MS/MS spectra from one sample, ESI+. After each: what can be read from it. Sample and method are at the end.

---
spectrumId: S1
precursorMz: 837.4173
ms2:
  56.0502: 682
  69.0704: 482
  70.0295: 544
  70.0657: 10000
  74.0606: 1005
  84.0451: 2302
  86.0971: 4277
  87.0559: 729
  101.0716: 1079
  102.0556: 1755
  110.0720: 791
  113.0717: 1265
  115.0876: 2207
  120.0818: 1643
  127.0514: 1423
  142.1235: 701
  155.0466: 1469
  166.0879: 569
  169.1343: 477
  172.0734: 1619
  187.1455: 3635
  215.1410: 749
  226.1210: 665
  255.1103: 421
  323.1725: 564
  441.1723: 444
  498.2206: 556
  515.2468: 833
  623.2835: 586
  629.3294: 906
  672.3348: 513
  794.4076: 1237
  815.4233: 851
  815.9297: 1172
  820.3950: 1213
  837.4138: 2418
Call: Ion formula probably C36H57N10O13+. Estimated probability 0.69. tR 3.8 min.
Peak assignments: 56.0502 C3H6N+ | 69.0704 C5H9+ | 70.0295 C3H4NO+ | 70.0657 C4H8N+ | 74.0606 C3H8NO+ | 84.0451 C4H6NO+ | 86.0971 C5H12N+ | 87.0559 C3H7N2O+ | 101.0716 C4H9N2O+ | 102.0556 C4H8NO2+ | 110.0720 C5H8N3+ | 113.0717 C5H9N2O+ | 115.0876 C5H11N2O+ | 120.0818 C8H10N+ | 127.0514 C5H7N2O2+ | 142.1235 C8H16NO+ | 155.0466 C6H7N2O3+ | 166.0879 C9H12NO2+ | 169.1343 C9H17N2O+ | 172.0734 C6H10N3O3+ | 187.1455 C9H19N2O2+ | 215.1410 C10H19N2O3+ | 226.1210 C10H16N3O3+ | 323.1725 C14H27O8+ | 623.2835 C26H39N8O10+ | 629.3294 C26H45N8O10+ | 672.3348 C27H46N9O11+ loss of C9H11NO2 | 794.4076 C35H56N9O12+ loss of HNCO | 837.4138 C36H57N10O13+ precursor

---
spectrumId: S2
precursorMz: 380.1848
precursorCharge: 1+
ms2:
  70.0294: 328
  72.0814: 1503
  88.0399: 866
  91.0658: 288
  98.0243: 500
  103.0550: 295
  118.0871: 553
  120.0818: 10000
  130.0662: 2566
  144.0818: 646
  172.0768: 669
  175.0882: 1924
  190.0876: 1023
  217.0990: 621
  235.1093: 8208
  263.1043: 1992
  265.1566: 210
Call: Tentatively Asp-Phe-Val, CC(C)C(NC(=O)C(Cc1ccccc1)NC(=O)C(N)CC(=O)O)C(=O)O or a related isomer (C18H25N3O6, [M+H]+). Class: Polypeptides. Estimated probability 0.66. tR 3.9 min.
Peak assignments: 72.0814 C4H10N+ | 88.0399 C3H6NO2+ | 98.0243 C4H4NO2+ | 118.0871 C5H12NO2+ | 120.0818 C8H10N+ | 130.0662 C9H8N+ | 144.0818 C10H10N+ | 172.0768 C11H10NO+ | 175.0882 C10H11N2O+ | 190.0876 C11H12NO2+ loss of C7H14N2O4 | 217.0990 C12H13N2O2+ loss of C6H13NO4 | 235.1093 C12H15N2O3+ loss of C6H11NO3 | 263.1043 C13H15N2O4+ loss of C5H11NO2
Possible structures for C18H25N3O6 [M+H]+ (probability): 66% Asp-Phe-Val, CC(C)C(NC(=O)C(Cc1ccccc1)NC(=O)C(N)CC(=O)O)C(=O)O | 34% not listed

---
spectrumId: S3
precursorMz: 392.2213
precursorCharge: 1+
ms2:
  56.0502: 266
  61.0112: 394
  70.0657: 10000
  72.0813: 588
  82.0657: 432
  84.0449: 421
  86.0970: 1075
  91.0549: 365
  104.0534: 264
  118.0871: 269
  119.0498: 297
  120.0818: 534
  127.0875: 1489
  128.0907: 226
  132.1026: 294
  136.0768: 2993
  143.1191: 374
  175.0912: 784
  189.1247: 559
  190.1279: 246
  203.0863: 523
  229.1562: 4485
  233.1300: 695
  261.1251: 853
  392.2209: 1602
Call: Tentatively Tyr-Pro-Ile, CCC(C)C(NC(=O)C1CCCN1C(=O)C(N)Cc1ccc(O)cc1)C(=O)O or a related isomer (C20H29N3O5, [M+H]+). Estimated probability 0.52. tR 3.9 min.
Peak assignments: 70.0657 C4H8N+ | 72.0813 C4H10N+ | 82.0657 C5H8N+ | 84.0449 C4H6NO+ | 86.0970 C5H12N+ | 120.0818 C8H10N+ | 127.0875 C6H11N2O+ | 136.0768 C8H10NO+ | 189.1247 C8H17N2O3+ | 203.0863 C16H11+ loss of C4H19N3O5 | 229.1562 C11H21N2O3+ loss of C9H9NO2 | 233.1300 C13H17N2O2+ loss of C7H13NO3 | 261.1251 C14H17N2O3+ loss of C6H13NO2 | 392.2209 C20H30N3O5+ precursor
Possible structures for C20H29N3O5 [M+H]+ (probability): 18% Tyr-Pro-Ile, CCC(C)C(NC(=O)C1CCCN1C(=O)C(N)Cc1ccc(O)cc1)C(=O)O | 9% Tyr-Pro-Leu, CC(C)CC(NC(=O)C1CCCN1C(=O)C(N)Cc1ccc(O)cc1)C(=O)O | 73% not listed

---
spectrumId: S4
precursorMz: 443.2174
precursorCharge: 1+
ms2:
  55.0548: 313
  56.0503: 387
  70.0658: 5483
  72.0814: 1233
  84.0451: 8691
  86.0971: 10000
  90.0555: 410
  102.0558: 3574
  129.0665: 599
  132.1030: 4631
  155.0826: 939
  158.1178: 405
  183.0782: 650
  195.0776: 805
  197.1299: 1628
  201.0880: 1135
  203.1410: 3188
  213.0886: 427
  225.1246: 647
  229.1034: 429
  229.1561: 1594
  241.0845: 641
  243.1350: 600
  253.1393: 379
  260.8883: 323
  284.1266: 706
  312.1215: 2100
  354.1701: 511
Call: Ion C19H31N4O8+, likely [M+H]+ of C19H30N4O8; structure open. Class: Polypeptides. Estimated probability 0.80. tR 3.9 min.
Peak assignments: 70.0658 C4H8N+ | 72.0814 C4H10N+ | 84.0451 C4H6NO+ | 86.0971 C5H12N+ | 90.0555 C3H8NO2+ | 102.0558 C4H8NO2+ | 129.0665 C5H9N2O2+ | 132.1030 C6H14NO2+ | 155.0826 C7H11N2O2+ | 183.0782 C8H11N2O3+ | 195.0776 C9H11N2O3+ | 197.1299 C10H17N2O2+ | 201.0880 C8H13N2O4+ | 203.1410 C9H19N2O3+ | 213.0886 C9H13N2O4+ | 225.1246 C11H17N2O3+ | 229.1561 C11H21N2O3+ | 241.0845 C10H13N2O5+ | 243.1350 C11H19N2O4+ | 284.1266 C12H18N3O5+ loss of C7H13NO3 | 312.1215 C13H18N3O6+ loss of C6H13NO2

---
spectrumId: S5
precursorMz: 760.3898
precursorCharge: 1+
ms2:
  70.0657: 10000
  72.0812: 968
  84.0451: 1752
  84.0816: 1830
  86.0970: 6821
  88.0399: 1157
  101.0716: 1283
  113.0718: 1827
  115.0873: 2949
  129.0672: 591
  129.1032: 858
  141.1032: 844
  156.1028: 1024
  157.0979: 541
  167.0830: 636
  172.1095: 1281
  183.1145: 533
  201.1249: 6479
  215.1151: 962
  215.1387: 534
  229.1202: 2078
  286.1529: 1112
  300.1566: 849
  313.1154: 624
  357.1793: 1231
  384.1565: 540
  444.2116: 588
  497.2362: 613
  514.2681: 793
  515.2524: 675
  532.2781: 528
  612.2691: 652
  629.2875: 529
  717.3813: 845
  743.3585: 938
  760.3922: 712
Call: By mass alone: 172.1095 C7H14N3O2+, 167.0830 C8H11N2O2+, 156.1028 C8H14NO2+, 141.1032 C7H13N2O+, 129.1032 C6H13N2O+, 129.0672 C5H9N2O2+, 115.0873 C5H11N2O+, 113.0718 C5H9N2O+, 101.0716 C4H9N2O+, 88.0399 C3H6NO2+, 86.0970 C5H12N+, 84.0816 C5H10N+, 84.0451 C4H6NO+, 72.0812 C4H10N+, 70.0657 C4H8N+. Often a marker: 86.0970 (leucine or isoleucine immonium), 84.0816 (lysine or pipecolate immonium), 84.0451 (glutamate or glutamine fragment); isomers are possible. tR 3.9 min.

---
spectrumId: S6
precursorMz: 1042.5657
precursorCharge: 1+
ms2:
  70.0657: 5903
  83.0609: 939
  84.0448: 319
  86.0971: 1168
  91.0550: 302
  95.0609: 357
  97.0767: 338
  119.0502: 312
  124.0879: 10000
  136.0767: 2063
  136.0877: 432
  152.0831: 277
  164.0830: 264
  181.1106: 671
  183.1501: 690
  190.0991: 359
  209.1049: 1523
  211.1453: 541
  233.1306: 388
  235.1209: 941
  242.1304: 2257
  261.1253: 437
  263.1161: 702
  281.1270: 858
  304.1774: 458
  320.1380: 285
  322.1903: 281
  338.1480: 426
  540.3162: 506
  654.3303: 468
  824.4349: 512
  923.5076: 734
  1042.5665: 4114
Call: By mass alone: 136.0767 C8H10NO+, 124.0879 C6H10N3+, 86.0971 C5H12N+, 83.0609 C4H7N2+, 70.0657 C4H8N+. Often a marker: 136.0767 (tyrosine immonium), 70.0657 (proline immonium); isomers are possible. tR 3.9 min.

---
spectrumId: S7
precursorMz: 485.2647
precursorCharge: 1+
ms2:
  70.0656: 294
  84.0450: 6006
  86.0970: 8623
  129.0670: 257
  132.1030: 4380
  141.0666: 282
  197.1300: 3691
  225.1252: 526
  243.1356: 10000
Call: Ion formula probably C22H37N4O8+. Class: Carboxylic acids and derivatives. Estimated probability 0.90. tR 3.9 min.
Peak assignments: 84.0450 C4H6NO+ | 86.0970 C5H12N+ | 132.1030 C6H14NO2+ | 197.1300 C10H17N2O2+ | 225.1252 C11H17N2O3+ | 243.1356 C11H19N2O4+

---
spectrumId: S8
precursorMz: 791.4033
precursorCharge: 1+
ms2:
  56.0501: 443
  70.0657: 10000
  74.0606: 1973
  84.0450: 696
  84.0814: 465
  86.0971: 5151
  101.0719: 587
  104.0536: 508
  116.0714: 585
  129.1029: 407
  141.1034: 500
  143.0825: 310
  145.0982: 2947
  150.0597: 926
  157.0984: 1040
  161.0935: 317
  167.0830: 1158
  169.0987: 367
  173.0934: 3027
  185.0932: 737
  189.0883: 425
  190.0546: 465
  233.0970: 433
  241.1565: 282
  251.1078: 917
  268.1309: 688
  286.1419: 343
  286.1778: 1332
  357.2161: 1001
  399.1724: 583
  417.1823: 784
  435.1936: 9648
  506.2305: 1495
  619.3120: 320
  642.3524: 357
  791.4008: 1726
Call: Ion C33H59N8O12S+, likely [M+H]+ of C33H58N8O12S; structure open. Class: Polypeptides. Estimated probability 0.89. tR 3.9 min.
Peak assignments: 56.0501 C3H6N+ | 70.0657 C4H8N+ | 74.0606 C3H8NO+ | 84.0450 C4H6NO+ | 84.0814 C5H10N+ | 86.0971 C5H12N+ | 101.0719 C4H9N2O+ | 104.0536 C4H10NS+ | 116.0714 C5H10NO2+ | 129.1029 C6H13N2O+ | 141.1034 C7H13N2O+ | 145.0982 C6H13N2O2+ | 150.0597 C5H12NO2S+ | 157.0984 C7H13N2O2+ | 173.0934 C7H13N2O3+ | 189.0883 C7H13N2O4+ | 190.0546 C7H12NO3S+ | 268.1309 C12H18N3O4+ | 286.1778 C13H24N3O4+ | 791.4008 C33H59N8O12S+ precursor

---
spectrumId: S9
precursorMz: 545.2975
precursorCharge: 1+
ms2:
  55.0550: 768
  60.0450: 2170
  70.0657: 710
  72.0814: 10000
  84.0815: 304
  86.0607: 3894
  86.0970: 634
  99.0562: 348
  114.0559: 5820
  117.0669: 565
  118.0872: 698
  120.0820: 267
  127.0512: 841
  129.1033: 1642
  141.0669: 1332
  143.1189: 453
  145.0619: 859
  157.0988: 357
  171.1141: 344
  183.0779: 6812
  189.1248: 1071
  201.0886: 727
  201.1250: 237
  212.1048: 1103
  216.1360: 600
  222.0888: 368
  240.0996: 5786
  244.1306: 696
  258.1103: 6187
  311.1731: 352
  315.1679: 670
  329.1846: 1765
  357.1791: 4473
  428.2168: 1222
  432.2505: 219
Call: Ion C23H41N6O9+, likely [M+H]+ of C23H40N6O9; structure open. Class: Polypeptides. Estimated probability 0.89. tR 4.0 min.
Peak assignments: 55.0550 C4H7+ | 60.0450 C2H6NO+ | 70.0657 C4H8N+ | 72.0814 C4H10N+ | 86.0607 C4H8NO+ | 86.0970 C5H12N+ | 114.0559 C5H8NO2+ | 117.0669 C4H9N2O2+ | 118.0872 C5H12NO2+ | 127.0512 C5H7N2O2+ | 129.1033 C6H13N2O+ | 141.0669 C6H9N2O2+ | 143.1189 C7H15N2O+ | 145.0619 C5H9N2O3+ | 183.0779 C8H11N2O3+ | 189.1248 C8H17N2O3+ | 201.0886 C8H13N2O4+ | 212.1048 C9H14N3O3+ | 216.1360 C9H18N3O3+ | 240.0996 C10H14N3O4+ | 244.1306 C10H18N3O4+ | 258.1103 C10H16N3O5+ | 329.1846 C14H25N4O5+ | 357.1791 C15H25N4O6+ loss of C8H16N2O3 | 428.2168 C18H30N5O7+ loss of C5H11NO2
Possible structures for C23H40N6O9 [M+H]+ (probability): 18% CC(=O)NC(C)C(=O)NC(CO)C(=O)NCC(=O)NC(C(=O)NC(C)C(=O)NC(C(=O)O)C(C)C)C(C)C (in silico) | 82% not listed

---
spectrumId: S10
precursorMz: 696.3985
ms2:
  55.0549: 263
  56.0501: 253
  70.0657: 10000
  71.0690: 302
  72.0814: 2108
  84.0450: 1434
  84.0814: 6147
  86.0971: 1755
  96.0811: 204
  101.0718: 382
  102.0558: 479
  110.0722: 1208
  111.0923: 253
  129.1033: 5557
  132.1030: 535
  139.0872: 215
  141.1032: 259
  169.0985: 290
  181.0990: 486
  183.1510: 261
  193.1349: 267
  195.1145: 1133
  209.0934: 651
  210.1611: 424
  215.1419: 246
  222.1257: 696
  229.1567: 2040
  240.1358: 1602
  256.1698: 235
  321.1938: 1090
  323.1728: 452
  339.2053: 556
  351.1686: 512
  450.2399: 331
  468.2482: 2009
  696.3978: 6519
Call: By mass alone: 132.1030 C6H14NO2+, 129.1033 C6H13N2O+, 110.0722 C5H8N3+, 86.0971 C5H12N+, 84.0814 C5H10N+, 84.0450 C4H6NO+, 72.0814 C4H10N+, 70.0657 C4H8N+. Often a marker: 86.0971 (leucine or isoleucine immonium), 84.0814 (lysine or pipecolate immonium), 70.0657 (proline immonium); isomers are possible. tR 4.0 min.

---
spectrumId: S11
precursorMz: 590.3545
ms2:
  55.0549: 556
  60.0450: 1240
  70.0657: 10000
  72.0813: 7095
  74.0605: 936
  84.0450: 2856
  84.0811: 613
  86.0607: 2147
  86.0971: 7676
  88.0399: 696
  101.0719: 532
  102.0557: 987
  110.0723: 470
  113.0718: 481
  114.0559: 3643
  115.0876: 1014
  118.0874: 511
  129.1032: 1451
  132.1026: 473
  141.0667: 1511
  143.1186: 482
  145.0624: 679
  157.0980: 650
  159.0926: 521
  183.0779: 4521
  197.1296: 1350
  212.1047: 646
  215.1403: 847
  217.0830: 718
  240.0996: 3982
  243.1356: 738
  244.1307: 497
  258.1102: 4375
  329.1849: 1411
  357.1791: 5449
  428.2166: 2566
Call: By mass alone: 159.0926 C10H11N2+, 157.0980 C7H13N2O2+, 145.0624 C5H9N2O3+, 141.0667 C6H9N2O2+, 129.1032 C6H13N2O+, 118.0874 C5H12NO2+, 115.0876 C5H11N2O+, 114.0559 C5H8NO2+, 102.0557 C4H8NO2+, 101.0719 C4H9N2O+, 88.0399 C3H6NO2+, 86.0971 C5H12N+, 86.0607 C4H8NO+, 84.0811 C5H10N+, 84.0450 C4H6NO+, 74.0605 C3H8NO+, 72.0813 C4H10N+, 70.0657 C4H8N+, 60.0450 C2H6NO+, 55.0549 C4H7+. Often a marker: 86.0971 (leucine or isoleucine immonium), 84.0450 (glutamate or glutamine fragment), 70.0657 (proline immonium); isomers are possible. tR 4.0 min.

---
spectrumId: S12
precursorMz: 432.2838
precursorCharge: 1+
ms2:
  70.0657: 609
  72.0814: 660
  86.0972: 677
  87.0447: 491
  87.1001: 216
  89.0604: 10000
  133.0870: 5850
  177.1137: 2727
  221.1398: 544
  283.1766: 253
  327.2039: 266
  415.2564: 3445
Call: [M+NH4]+ of C18H38O10, probably Nonaethylene glycol, OCCOCCOCCOCCOCCOCCOCCOCCOCCO. Class: Organooxygen compounds. Estimated probability 0.87. tR 4.0 min.
Peak assignments: 87.0447 C4H7O2+ | 89.0604 C4H9O2+ from *CCOCCO | 133.0870 C6H13O3+ from *CCOCCOCCO | 177.1137 C8H17O4+ from *CCOCCOCCOCCO | 221.1398 C10H21O5+ from *CCOCCOCCOCCOCCO | 415.2564 C18H39O10+ loss of NH3
Possible structures for C18H38O10 [M+NH4]+ (probability): 87% Nonaethylene glycol, OCCOCCOCCOCCOCCOCCOCCOCCOCCO | 13% not listed

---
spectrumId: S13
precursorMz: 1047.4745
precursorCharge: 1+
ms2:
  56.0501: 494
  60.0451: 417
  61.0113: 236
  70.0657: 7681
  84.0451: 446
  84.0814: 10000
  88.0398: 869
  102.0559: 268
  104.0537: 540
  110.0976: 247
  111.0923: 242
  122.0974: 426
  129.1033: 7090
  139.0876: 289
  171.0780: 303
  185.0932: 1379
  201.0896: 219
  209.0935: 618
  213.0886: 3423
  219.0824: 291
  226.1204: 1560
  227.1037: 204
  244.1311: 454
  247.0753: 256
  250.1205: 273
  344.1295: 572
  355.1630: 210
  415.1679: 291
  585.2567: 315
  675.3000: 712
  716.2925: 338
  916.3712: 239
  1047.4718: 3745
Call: By mass alone: 129.1033 C6H13N2O+, 88.0398 C3H6NO2+, 84.0814 C5H10N+, 70.0657 C4H8N+. Often a marker: 84.0814 (lysine or pipecolate immonium), 70.0657 (proline immonium); isomers are possible. tR 4.0 min.

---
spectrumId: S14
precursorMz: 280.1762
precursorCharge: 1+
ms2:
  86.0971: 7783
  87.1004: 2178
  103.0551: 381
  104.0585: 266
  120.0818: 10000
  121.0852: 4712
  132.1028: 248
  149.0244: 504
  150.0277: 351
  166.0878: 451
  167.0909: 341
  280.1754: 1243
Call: Ion C15H23N2O3+, likely [M+H]+ of C15H22N2O3; structure open. Class: Carboxylic acids and derivatives. What was isolated is the M+1 isotope of that ion. Estimated probability 0.83. tR 4.1 min.

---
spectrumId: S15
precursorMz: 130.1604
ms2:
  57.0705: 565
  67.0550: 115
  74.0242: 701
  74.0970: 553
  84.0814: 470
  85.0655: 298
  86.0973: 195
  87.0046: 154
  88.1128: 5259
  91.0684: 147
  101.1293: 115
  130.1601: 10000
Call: Ion formula probably C8H20N+. Class: Organonitrogen compounds. Estimated probability 0.86. tR 4.1 min.
Peak assignments: 57.0705 C4H9+ loss of C4H11N | 74.0970 C4H12N+ loss of C4H8 | 88.1128 C5H14N+ loss of C3H6 | 130.1601 C8H20N+ precursor

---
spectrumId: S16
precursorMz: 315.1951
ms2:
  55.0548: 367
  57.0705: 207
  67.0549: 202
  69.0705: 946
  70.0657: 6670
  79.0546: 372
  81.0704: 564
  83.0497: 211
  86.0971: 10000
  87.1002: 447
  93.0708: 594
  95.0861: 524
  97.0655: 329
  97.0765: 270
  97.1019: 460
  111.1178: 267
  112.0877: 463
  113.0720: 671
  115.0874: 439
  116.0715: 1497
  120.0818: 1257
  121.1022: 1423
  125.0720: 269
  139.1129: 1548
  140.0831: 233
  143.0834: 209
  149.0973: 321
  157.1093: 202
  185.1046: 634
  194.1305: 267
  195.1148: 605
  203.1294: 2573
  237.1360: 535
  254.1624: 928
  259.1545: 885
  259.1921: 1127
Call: Ion formula probably C15H27N2O5+. Another ion of the same compound would help confirm this. Estimated probability 0.71. tR 4.1 min.
Peak assignments: 69.0705 C5H9+ | 70.0657 C4H8N+ | 81.0704 C6H9+ | 86.0971 C5H12N+ | 93.0708 C7H9+ | 95.0861 C7H11+ | 97.1019 C7H13+ | 113.0720 C5H9N2O+ | 115.0874 C5H11N2O+ | 116.0715 C5H10NO2+ loss of C10H17NO3 | 120.0818 C8H10N+ loss of C7H17NO5 | 121.1022 C9H13+ loss of C6H14N2O5 | 139.1129 C9H15O+ loss of C6H12N2O4 | 195.1148 C10H15N2O2+ loss of C5H12O3 | 203.1294 C10H19O4+ loss of C5H8N2O | 259.1921 C14H27O4+ loss of CN2O

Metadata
Source: Homo sapiens
MS platform: Q Exactive
Clinical group: cystic fibrosis
Treatment: before Trikafta
Project: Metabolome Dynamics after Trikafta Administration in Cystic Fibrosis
